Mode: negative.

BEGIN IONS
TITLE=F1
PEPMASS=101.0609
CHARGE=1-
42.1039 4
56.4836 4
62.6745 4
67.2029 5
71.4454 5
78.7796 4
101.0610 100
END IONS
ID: Ion formula probably C5H9O2-. A better scan would help confirm this. tR 1182 s. Collision energy 77.

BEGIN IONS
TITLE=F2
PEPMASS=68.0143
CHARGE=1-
40.0191 5 C2H2N- (CO lost)
50.0037 53 C3N- (H2O lost)
65.9990 5
68.0144 100 C3H2NO- (precursor)
END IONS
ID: Ion C3H2NO-, likely [M-H]- of C3H3NO; structure open. tR 1181 s. Collision energy 77.
Possible structures for C3H3NO [M-H]- (probability): Propiolamide, C#CC(N)=O (4%); 3-oxopropanenitrile, N#CCC=O (4%); Acetyl cyanide, CC(=O)C#N (3%); ON=c1cc1 (in silico) (3%); 2-aminocycloprop-2-en-1-one, Nc1cc1=O (3%); something else (83%)

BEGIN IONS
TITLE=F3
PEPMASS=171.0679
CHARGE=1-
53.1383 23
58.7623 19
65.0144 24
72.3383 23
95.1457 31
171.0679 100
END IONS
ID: Composition C9H7N4-; not identified further. A better scan would help confirm this. The spectrum may be mixed. tR 1182 s. Collision energy 77.

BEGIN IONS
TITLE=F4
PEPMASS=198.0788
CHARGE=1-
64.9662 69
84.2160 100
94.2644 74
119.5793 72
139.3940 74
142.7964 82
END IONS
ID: Composition C10H8N5-; not identified further. A better scan would help confirm this. Some main peaks are unassigned, so the spectrum may be mixed. tR 1182 s. Collision energy 77.

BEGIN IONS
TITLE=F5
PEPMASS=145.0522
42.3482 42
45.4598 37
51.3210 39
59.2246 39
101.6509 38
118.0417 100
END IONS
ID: Composition C7H5N4-; not identified further. A better scan would help confirm this. Some main peaks are unassigned, so the spectrum may be mixed. tR 1182 s. Collision energy 77.

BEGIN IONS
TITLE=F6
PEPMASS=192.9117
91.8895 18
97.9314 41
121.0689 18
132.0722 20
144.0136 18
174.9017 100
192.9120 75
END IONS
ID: Reads as inorganic or metal-containing ion. tR 1182 s. Collision energy 77.

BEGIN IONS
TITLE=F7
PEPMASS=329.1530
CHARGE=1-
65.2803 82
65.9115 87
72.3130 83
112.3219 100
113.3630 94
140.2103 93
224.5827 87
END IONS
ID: Ion formula probably C17H26ClO4-. A better scan would help confirm this. Some main peaks are unassigned, so the spectrum may be mixed. tR 1181 s. Collision energy 77.

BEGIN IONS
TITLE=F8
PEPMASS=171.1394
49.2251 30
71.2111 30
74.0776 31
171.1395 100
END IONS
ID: Composition C10H19O2-; not identified further. A better scan would help confirm this. The spectrum may be mixed. tR 1181 s. Collision energy 77.

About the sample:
Sample origin: Escherichia coli
MS platform: Thermo Orbitrap Exploris 240
Preparation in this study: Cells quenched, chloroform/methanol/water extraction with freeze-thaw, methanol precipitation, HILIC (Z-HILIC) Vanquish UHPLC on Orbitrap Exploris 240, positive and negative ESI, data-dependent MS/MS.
Time: 2 h
Material: bacterial cell pellet
Strain: clinical isolate
Treatment: untreated growth control
Project: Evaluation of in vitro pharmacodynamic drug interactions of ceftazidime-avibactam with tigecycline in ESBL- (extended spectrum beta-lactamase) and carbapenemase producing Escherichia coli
